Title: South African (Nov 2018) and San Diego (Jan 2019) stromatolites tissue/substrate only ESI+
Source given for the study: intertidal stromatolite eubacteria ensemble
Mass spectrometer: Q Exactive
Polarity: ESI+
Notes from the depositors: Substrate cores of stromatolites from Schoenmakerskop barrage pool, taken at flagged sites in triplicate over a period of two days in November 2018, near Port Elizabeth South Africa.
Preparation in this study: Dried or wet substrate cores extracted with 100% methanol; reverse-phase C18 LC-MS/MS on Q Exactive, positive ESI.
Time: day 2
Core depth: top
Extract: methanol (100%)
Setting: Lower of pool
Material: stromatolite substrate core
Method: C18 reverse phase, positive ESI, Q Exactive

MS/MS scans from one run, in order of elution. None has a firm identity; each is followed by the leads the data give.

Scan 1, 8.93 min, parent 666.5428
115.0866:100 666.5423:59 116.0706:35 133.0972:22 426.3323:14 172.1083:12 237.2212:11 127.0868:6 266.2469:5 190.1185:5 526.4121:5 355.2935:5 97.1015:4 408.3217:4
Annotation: Ion formula probably C38H72N3O6+.
Peaks: 97.1015 C7H13+; 115.0866 C5H11N2O+; 116.0706 C5H10NO2+; 127.0868 C6H11N2O+; 133.0972 C5H13N2O2+; 172.1083 C7H14N3O2+; 190.1185 C7H16N3O3+; 237.2212 C16H29O+; 266.2469 C17H32NO+; 408.3217 C23H42N3O3+; 426.3323 C23H44N3O4+; 526.4121 C30H56NO6+; 666.5423 C38H72N3O6+ precursor

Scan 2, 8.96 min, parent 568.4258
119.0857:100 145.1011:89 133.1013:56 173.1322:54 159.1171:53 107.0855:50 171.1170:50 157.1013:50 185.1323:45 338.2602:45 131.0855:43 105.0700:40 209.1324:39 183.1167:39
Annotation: Low-mass fragments fit 173.1322 C13H17+, 171.1170 C13H15+, 159.1171 C12H15+, 157.1013 C12H13+, 145.1011 C11H13+, 133.1013 C10H13+, 131.0855 C10H11+, 119.0857 C9H11+, 107.0855 C8H11+, 105.0700 C8H9+. Formula candidates: C38H54N3O+ (100% of fragment height). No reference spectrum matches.

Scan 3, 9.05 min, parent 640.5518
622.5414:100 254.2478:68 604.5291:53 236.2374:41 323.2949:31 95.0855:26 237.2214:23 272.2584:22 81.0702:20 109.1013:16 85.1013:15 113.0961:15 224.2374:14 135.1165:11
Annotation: A weak lead: Cer 38:2;O5, C38H73NO6, [M+H]+.
Peaks: 81.0702 C6H9+; 85.1013 C6H13+; 95.0855 C7H11+; 109.1013 C8H13+; 113.0961 C7H13O+; 135.1165 C10H15+; 224.2374 C15H30N+; 236.2374 C16H30N+; 237.2214 C16H29O+; 254.2478 C16H32NO+; 272.2584 C16H34NO2+; 323.2949 C21H39O2+; 604.5291 C38H70NO4+ (2 H2O lost); 622.5414 C38H72NO5+ (H2O lost)

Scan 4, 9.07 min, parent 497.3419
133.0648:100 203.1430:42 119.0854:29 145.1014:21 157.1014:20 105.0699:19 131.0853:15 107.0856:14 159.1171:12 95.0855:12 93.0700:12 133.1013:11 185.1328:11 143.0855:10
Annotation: [M+H]+ of C35H44O2; a weak lead is CC(C=O)=CC=CC(C)=CC=CC(C)=CC=CC=C(C)C=CC=C(C)C=CC1=C(C)C(=O)CCC1(C)C or something close to it.
Peaks: 93.0700 C7H9+; 95.0855 C7H11+; 105.0699 C8H9+; 107.0856 C8H11+; 119.0854 C9H11+; 131.0853 C10H11+; 133.0648 C9H9O+; 133.1013 C10H13+; 143.0855 C11H11+; 145.1014 C11H13+; 157.1014 C12H13+; 159.1171 C12H15+; 185.1328 C14H17+; 203.1430 C14H19O+
Chance of each structure: CC(C=O)=CC=CC(C)=CC=CC(C)=CC=CC=C(C)C=CC=C(C)C=CC1=C(C)C(=O)CCC1(C)C as [M+H]+: 26%; CC(C=CC=C(C)C=CC(=O)C(C)(C)O)=CC=CC=C(C)C=CC=C(C)C=CC1=C(C)C(=O)CCC1(C)C as [M+H-H2O]+: 5%; CC(=O)C=CC=CC(C)=CC=CC(C)=CC=CC=C(C)C=CC=C(C)C=CC1=C(C)C(=O)CCC1(C)C as [M+H]+ (in silico): 5%; something else: 64%

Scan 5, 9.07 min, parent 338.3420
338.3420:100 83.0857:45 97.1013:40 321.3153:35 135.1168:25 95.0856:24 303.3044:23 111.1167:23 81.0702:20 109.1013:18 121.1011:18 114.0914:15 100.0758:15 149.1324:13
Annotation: Ion C22H44NO+, likely [M+H]+ of C22H43NO; structure open.
Peaks: 81.0702 C6H9+; 83.0857 C6H11+; 95.0856 C7H11+; 97.1013 C7H13+; 100.0758 C5H10NO+; 109.1013 C8H13+; 111.1167 C8H15+; 114.0914 C6H12NO+; 121.1011 C9H13+; 135.1168 C10H15+; 149.1324 C11H17+; 303.3044 C22H39+ (H2O + NH3 lost); 321.3153 C22H41O+ (NH3 lost); 338.3420 C22H44NO+ precursor

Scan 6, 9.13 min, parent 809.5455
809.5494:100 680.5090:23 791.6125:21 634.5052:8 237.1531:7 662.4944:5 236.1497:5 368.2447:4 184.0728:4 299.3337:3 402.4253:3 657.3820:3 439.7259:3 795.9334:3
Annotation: Ion formula probably C44H83KO8P+. Another ion of the same compound would help confirm this.

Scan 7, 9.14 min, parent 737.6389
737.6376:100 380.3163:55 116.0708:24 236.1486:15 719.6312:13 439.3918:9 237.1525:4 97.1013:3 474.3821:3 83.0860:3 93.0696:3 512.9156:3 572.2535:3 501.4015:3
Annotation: Low-mass fragments fit 116.0708 C5H10NO2+, 97.1013 C7H13+, 93.0696 C7H9+, 83.0860 C6H11+. Formula candidates: C44H85N2O6+ (68% of fragment height). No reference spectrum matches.

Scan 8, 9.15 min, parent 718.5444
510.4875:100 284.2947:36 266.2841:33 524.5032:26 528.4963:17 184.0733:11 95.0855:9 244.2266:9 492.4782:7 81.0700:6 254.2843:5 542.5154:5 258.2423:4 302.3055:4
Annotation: Ion C39H76NO10+, likely [M+H]+ of C39H75NO10; structure open.
Peaks: 81.0700 C6H9+; 95.0855 C7H11+; 184.0733 C9H12O4+•; 244.2266 C14H30NO2+; 254.2843 C17H36N+; 258.2423 C15H32NO2+; 266.2841 C18H36N+; 284.2947 C18H38NO+; 302.3055 C18H40NO2+; 492.4782 C32H62NO2+; 510.4875 C32H64NO3+; 524.5032 C33H66NO3+; 542.5154 C33H68NO4+
Chance of each structure for C39H75NO10 [M+H]+: CCCCCCCCCCCCCCCC(O)C(COC1OC(C(=O)OC)C(O)C(O)C1O)NC(=O)C(O)CCCCCCCCCCCC: 16%; something else: 84%
